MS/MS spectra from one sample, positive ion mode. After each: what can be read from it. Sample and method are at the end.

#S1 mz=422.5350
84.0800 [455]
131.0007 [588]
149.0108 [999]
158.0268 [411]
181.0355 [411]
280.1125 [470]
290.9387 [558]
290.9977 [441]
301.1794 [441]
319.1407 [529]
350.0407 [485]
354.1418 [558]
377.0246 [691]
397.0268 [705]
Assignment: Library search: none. No formula scored well. Fragments with one fitting formula: 84.0800 C5H10N+. Often a marker: 84.0800 (lysine or pipecolate immonium); isomers are possible. RT 35 s.

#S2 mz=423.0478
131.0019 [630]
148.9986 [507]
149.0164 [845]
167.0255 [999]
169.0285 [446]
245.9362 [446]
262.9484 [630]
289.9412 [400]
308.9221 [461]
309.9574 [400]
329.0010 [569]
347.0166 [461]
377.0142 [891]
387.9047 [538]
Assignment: Likely inorganic or metal-containing ion. Confidence 0.65. RT 70 s.

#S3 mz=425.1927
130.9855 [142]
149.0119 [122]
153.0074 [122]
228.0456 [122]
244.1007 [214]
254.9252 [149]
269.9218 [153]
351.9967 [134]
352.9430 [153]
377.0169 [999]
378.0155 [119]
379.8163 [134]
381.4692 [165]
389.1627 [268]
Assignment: Ion formula probably C20H29N2O8+. A better scan would help confirm this. Much of the strong signal is not assigned to this ion. RT 127 s.

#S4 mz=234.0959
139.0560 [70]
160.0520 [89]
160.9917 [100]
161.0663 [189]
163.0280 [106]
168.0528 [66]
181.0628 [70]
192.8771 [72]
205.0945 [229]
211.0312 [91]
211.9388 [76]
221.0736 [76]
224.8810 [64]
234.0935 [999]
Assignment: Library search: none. No formula scored well. RT 161 s.

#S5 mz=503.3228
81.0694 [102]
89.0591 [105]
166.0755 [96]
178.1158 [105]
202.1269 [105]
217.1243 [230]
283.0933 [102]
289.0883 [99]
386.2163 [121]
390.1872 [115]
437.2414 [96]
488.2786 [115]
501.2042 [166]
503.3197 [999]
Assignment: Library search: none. No formula scored well. Fragments with one fitting formula: 89.0591 C4H9O2+, 81.0694 C6H9+. Often a marker: 89.0591 (polyethylene glycol unit); isomers are possible. RT 272 s.

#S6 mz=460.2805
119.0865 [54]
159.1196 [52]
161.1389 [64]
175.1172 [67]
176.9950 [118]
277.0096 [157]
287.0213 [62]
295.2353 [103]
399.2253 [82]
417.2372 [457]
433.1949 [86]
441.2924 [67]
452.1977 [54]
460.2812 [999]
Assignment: The ion is C21H44NNaO6P+. A better scan would help confirm this. RT 360 s.

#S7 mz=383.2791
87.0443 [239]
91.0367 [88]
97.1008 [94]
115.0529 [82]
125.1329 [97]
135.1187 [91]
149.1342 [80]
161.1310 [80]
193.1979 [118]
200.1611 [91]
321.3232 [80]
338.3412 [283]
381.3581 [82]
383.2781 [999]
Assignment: Ion formula probably C22H39O5+. RT 579 s.

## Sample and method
Organism or sample type: Homo sapiens
Instrument: maXis impact HD
Preparation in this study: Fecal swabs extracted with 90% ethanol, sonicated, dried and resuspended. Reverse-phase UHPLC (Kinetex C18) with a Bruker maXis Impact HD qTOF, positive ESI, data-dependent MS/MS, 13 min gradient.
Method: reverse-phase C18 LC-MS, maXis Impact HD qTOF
Material: stool (fecal swab)
Extract: 90% ethanol-water
Title: American Gut Phase 1 - Metabolomics
Keywords: human, stool, fecal, metabolome
